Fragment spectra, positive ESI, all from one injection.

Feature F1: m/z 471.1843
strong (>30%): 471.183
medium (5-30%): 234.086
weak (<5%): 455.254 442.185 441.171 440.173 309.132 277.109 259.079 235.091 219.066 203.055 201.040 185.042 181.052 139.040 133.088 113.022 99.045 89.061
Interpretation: C20H32NaO11+; most likely C20H32O11 as [M+Na]+. No structure assigned. A better scan would help confirm this. Retention time: 2.1 min.
Peak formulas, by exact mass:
m/z 139.040 C7H7O3+
m/z 185.042 C6H10NaO5+
m/z 201.040 C8H9O6+
m/z 203.055 C8H11O6+
m/z 219.066 C12H11O4+
m/z 234.086 C11H15NaO4+•
m/z 259.079 C9H16NaO7+
m/z 309.132 C14H22NaO6+ (C6H10O5 lost)
m/z 471.183 precursor

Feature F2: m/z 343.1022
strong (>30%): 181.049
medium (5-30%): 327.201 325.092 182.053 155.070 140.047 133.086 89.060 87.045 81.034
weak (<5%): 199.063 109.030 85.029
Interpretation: [M+H-H2O]+ of C15H20O10; a weak lead is COc1cc(C(=O)OCC2OC(O)C(O)C(O)C2O)cc(OC)c1O or something close to it. Retention time: 2.1 min.
Ranked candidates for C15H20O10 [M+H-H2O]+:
COc1cc(C(=O)OCC2OC(O)C(O)C(O)C2O)cc(OC)c1O 0.38
Benzoic acid + 1O, 2MeO, O-Hex, COc1cc(C(=O)OC2OC(CO)C(O)C(O)C2O)cc(OC)c1O 0.09
other 0.53
Peak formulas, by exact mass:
m/z 81.034 C5H5O+
m/z 85.029 C4H5O2+
m/z 87.045 C4H7O2+
m/z 89.060 C4H9O2+
m/z 155.070 C8H11O3+ (C7H8O6 lost)
m/z 181.049 C9H9O4+ (C6H10O5 lost)
m/z 325.092 C15H17O8+ (H2O lost)

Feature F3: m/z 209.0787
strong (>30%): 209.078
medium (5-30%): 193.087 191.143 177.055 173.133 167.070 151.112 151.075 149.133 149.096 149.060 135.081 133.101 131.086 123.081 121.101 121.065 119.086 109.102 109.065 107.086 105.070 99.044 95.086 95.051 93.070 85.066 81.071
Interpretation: By mass alone: 123.081 C8H11O+, 109.102 C8H13+, 109.065 C7H9O+, 107.086 C8H11+, 99.044 C5H7O2+, 95.086 C7H11+, 93.070 C7H9+, 81.071 C6H9+. No confident formula. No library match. Retention time: 2.1 min.

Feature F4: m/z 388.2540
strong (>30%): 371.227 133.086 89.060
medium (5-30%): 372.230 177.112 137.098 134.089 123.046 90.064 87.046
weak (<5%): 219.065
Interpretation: [M+NH4]+ of C16H34O9, probably Octaethylene glycol, OCCOCCOCCOCCOCCOCCOCCOCCO. Likely class: Organooxygen compounds. A better scan would help confirm this. Retention time: 2.1 min.
Ranked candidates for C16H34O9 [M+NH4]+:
Octaethylene glycol, OCCOCCOCCOCCOCCOCCOCCOCCO 0.74
other 0.26
Peak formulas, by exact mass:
m/z 89.060 C4H9O2+
m/z 177.112 C8H17O4+
m/z 371.227 C16H35O9+ (NH3 lost)

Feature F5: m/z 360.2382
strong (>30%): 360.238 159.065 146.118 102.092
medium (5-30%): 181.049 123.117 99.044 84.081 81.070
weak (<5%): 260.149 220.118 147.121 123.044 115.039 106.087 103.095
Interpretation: C18H34NO6+; most likely C18H33NO6 as [M+H]+. No structure assigned. A better scan would help confirm this. Retention time: 2.1 min.
Peak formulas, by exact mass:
m/z 81.070 C6H9+
m/z 84.081 C5H10N+
m/z 99.044 C5H7O2+
m/z 102.092 C5H12NO+
m/z 106.087 C4H12NO2+
m/z 115.039 C5H7O3+
m/z 123.044 C7H7O2+
m/z 123.117 C9H15+
m/z 146.118 C7H16NO2+
m/z 159.065 C7H11O4+
m/z 181.049 C9H9O4+ (C9H25NO2 lost)
m/z 220.118 C9H18NO5+ (C9H16O lost)
m/z 260.149 C12H22NO5+ (C6H12O lost)
m/z 360.238 precursor

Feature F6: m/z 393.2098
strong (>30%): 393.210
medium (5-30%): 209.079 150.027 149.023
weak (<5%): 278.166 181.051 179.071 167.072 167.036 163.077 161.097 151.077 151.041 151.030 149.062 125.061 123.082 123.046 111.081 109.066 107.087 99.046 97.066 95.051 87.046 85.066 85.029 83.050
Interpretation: Best ion formula, uncertain: C16H34NaO9+. Another ion of the same compound would help confirm this. Retention time: 2.1 min.

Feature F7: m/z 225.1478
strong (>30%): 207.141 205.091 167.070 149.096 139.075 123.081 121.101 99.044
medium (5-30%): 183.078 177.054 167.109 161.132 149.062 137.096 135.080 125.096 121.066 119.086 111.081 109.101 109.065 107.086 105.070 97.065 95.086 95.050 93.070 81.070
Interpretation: C13H21O3+; most likely C13H20O3 as [M+H]+. No structure assigned. Retention time: 2.1 min.
Peak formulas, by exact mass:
m/z 81.070 C6H9+ (C7H12O3 lost)
m/z 93.070 C7H9+ (C6H12O3 lost)
m/z 95.050 C6H7O+ (C7H14O2 lost)
m/z 95.086 C7H11+ (C6H10O3 lost)
m/z 97.065 C6H9O+ (C7H12O2 lost)
m/z 99.044 C5H7O2+ (C8H14O lost)
m/z 105.070 C8H9+ (C5H12O3 lost)
m/z 107.086 C8H11+ (C5H10O3 lost)
m/z 109.065 C7H9O+ (C6H12O2 lost)
m/z 109.101 C8H13+ (C5H8O3 lost)
m/z 111.081 C7H11O+ (C6H10O2 lost)
m/z 119.086 C9H11+ (C4H10O3 lost)
m/z 121.101 C9H13+ (C4H8O3 lost)
m/z 123.081 C8H11O+ (C5H10O2 lost)
m/z 125.096 C8H13O+ (C5H8O2 lost)
m/z 137.096 C9H13O+ (C4H8O2 lost)
m/z 139.075 C8H11O2+ (C5H10O lost)
m/z 149.096 C10H13O+ (C3H8O2 lost)
m/z 161.132 C12H17+ (CH2O2 + H2O lost)
m/z 167.070 C9H11O3+ (C4H10 lost)

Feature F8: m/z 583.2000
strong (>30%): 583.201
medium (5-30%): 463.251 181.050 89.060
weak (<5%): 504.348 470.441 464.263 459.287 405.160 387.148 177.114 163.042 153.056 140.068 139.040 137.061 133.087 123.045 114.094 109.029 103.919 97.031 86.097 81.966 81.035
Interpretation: By mass alone: 123.045 C7H7O2+, 89.060 C4H9O2+. No confident formula. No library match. Retention time: 2.1 min.

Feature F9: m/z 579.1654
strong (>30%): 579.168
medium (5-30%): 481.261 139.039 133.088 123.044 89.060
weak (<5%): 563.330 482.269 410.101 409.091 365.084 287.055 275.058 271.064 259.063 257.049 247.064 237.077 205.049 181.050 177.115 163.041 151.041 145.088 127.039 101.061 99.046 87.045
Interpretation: By mass alone: 127.039 C6H7O3+, 123.044 C7H7O2+, 89.060 C4H9O2+. No confident formula. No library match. Retention time: 2.1 min.

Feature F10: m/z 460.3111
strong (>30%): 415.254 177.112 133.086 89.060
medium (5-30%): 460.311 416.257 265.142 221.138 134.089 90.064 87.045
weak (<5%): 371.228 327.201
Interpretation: [M+NH4]+ of C20H42O10; best candidate, uncertain: PEG-10EO, CCOCCOCCOCCOCCOCCOCCOCCOCCOCCO. Likely class: Organooxygen compounds. Retention time: 2.1 min.
Ranked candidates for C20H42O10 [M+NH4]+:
PEG-10EO, CCOCCOCCOCCOCCOCCOCCOCCOCCOCCO 0.55
other 0.45
Peak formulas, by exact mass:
m/z 87.045 C4H7O2+
m/z 89.060 C4H9O2+
m/z 177.112 C8H17O4+
m/z 221.138 C10H21O5+
m/z 327.201 C14H31O8+ (C6H15NO2 lost)
m/z 371.228 C16H35O9+ (C4H11NO lost)
m/z 415.254 C18H39O10+ (C2H7N lost)
m/z 460.311 precursor

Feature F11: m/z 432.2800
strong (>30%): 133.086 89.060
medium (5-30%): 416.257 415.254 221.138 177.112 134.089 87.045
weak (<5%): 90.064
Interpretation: [M+NH4]+ of C18H38O10, probably Nonaethylene glycol, OCCOCCOCCOCCOCCOCCOCCOCCOCCO. Likely class: Organooxygen compounds. Retention time: 2.2 min.
Ranked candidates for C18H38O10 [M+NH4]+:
Nonaethylene glycol, OCCOCCOCCOCCOCCOCCOCCOCCOCCO 0.88
other 0.12
Peak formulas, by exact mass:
m/z 87.045 C4H7O2+
m/z 89.060 C4H9O2+
m/z 177.112 C8H17O4+
m/z 221.138 C10H21O5+
m/z 415.254 C18H39O10+ (NH3 lost)

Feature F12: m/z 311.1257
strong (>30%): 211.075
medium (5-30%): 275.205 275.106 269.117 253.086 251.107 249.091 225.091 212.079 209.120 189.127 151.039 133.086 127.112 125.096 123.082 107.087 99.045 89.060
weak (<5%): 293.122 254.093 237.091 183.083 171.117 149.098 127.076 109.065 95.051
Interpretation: By mass alone: 125.096 C8H13O+, 99.045 C5H7O2+, 89.060 C4H9O2+. Ranked ion formulas (unconfirmed): C17H20NaO4+ 0.09. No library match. Retention time: 2.2 min.

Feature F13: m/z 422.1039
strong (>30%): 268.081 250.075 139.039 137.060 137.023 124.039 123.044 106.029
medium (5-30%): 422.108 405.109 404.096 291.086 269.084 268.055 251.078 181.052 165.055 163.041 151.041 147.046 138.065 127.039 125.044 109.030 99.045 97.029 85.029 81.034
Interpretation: Neutral losses: H2O to 404.096. By mass alone: 124.039 C6H6NO2+, 123.044 C7H7O2+, 99.045 C5H7O2+, 97.029 C5H5O2+, 85.029 C4H5O2+, 81.034 C5H5O+. No confident formula. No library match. Retention time: 2.2 min.

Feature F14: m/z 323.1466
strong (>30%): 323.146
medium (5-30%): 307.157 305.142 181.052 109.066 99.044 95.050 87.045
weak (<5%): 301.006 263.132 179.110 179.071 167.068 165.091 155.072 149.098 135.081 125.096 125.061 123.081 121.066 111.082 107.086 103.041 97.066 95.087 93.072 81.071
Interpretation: Best ion formula, uncertain: C15H24NaO6+. A better scan would help confirm this. Retention time: 2.2 min.

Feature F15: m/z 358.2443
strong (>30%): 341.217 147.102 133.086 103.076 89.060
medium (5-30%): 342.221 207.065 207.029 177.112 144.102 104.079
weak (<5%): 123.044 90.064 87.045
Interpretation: [M+NH4]+ of C15H32O8, probably COCCOCCOCCOCCOCCOCCOCCO. Likely class: Organooxygen compounds. Retention time: 2.2 min.
Ranked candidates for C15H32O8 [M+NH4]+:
COCCOCCOCCOCCOCCOCCOCCO 0.75
other 0.25
Peak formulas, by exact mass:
m/z 87.045 C4H7O2+
m/z 89.060 C4H9O2+
m/z 103.076 C5H11O2+
m/z 123.044 C7H7O2+
m/z 147.102 C7H15O3+
m/z 177.112 C8H17O4+ (C7H19NO4 lost)
m/z 341.217 C15H33O8+ (NH3 lost)

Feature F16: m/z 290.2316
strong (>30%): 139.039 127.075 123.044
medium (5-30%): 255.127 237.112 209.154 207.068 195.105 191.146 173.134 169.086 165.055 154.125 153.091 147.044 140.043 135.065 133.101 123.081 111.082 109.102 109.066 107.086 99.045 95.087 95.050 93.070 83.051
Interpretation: Best ion formula, uncertain: C15H32NO4+. A better scan would help confirm this. Retention time: 2.2 min.
Peak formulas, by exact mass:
m/z 93.070 C7H9+ (C8H23NO4 lost)
m/z 95.050 C6H7O+ (C9H25NO3 lost)
m/z 99.045 C5H7O2+ (C10H25NO2 lost)
m/z 107.086 C8H11+ (C7H21NO4 lost)
m/z 109.102 C8H13+ (C7H19NO4 lost)
m/z 123.044 C7H7O2+ (C8H25NO2 lost)
m/z 123.081 C8H11O+ (C7H21NO3 lost)
m/z 127.075 C7H11O2+ (C8H21NO2 lost)
m/z 153.091 C9H13O2+ (C6H19NO2 lost)
m/z 173.134 C13H17+ (C2H15NO4 lost)
m/z 209.154 C13H21O2+ (C2H11NO2 lost)

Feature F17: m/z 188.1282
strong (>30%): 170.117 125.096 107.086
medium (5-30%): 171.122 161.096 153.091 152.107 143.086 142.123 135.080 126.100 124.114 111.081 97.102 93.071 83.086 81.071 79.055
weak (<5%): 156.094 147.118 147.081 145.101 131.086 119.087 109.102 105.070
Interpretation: [M+H]+ of C9H17NO3; best candidate, uncertain: 9-amino-9-oxononanoic acid, NC(=O)CCCCCCCC(=O)O. Likely class: Fatty Acyls. Retention time: 2.2 min.
Ranked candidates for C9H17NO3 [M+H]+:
9-amino-9-oxononanoic acid, NC(=O)CCCCCCCC(=O)O 0.51
8-amino-7-oxononanoic acid, CC(N)C(=O)CCCCCC(=O)O 0.07
8-amino-2-methyl-8-oxooctanoic acid, CC(CCCCCC(N)=O)C(=O)O 0.05
other 0.37
Peak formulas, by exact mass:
m/z 79.055 C6H7+ (C3H11NO3 lost)
m/z 81.071 C6H9+ (C3H9NO3 lost)
m/z 83.086 C6H11+ (C3H7NO3 lost)
m/z 97.102 C7H13+ (C2H5NO3 lost)
m/z 105.070 C8H9+ (CH9NO3 lost)
m/z 107.086 C8H11+ (CH7NO3 lost)
m/z 109.102 C8H13+ (CH5NO3 lost)
m/z 111.081 C7H11O+ (C2H7NO2 lost)
m/z 125.096 C8H13O+ (CH5NO2 lost)
m/z 142.123 C8H16NO+ (CH2O2 lost)
m/z 152.107 C9H14NO+ (2 H2O lost)
m/z 153.091 C9H13O2+ (H2O + NH3 lost)
m/z 170.117 C9H16NO2+ (H2O lost)

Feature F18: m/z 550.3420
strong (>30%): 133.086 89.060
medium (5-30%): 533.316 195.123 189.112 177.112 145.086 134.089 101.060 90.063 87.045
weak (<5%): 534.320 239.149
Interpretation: [M+NH4]+ of C23H48O13; a weak lead is OCCOCCOCCOCC(COCCOCCO)(COCCOCCO)COCCOCCO or something close to it. Retention time: 2.2 min.
Peak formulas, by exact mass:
m/z 87.045 C4H7O2+
m/z 89.060 C4H9O2+
m/z 101.060 C5H9O2+
m/z 145.086 C7H13O3+
m/z 177.112 C8H17O4+
m/z 189.112 C9H17O4+
m/z 195.123 C8H19O5+
m/z 239.149 C10H23O6+
m/z 533.316 C23H49O13+ (NH3 lost)

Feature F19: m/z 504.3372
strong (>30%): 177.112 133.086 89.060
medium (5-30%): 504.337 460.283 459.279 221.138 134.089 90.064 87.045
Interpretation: [M+NH4]+ of C22H46O11; best candidate, uncertain: CCOCCOCCOCCOCCOCCOCCOCCOCCOCCOCCO. Likely class: Organooxygen compounds. Retention time: 2.3 min.
Ranked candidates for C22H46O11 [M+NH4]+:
CCOCCOCCOCCOCCOCCOCCOCCOCCOCCOCCO 0.64
OCCOCCOCCOCCOCCCCOCCOCCOCCOCCOCCO 0.03
other 0.33
Peak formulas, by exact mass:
m/z 87.045 C4H7O2+
m/z 89.060 C4H9O2+
m/z 177.112 C8H17O4+
m/z 221.138 C10H21O5+
m/z 459.279 C20H43O11+ (C2H7N lost)
m/z 504.337 precursor

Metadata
Source given for the study: environmental samples
MS platform: Q Exactive
Preparation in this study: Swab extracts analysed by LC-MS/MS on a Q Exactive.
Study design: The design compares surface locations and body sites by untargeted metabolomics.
Material: car surface swab
Title: MS Human habitat Group 3
Tags: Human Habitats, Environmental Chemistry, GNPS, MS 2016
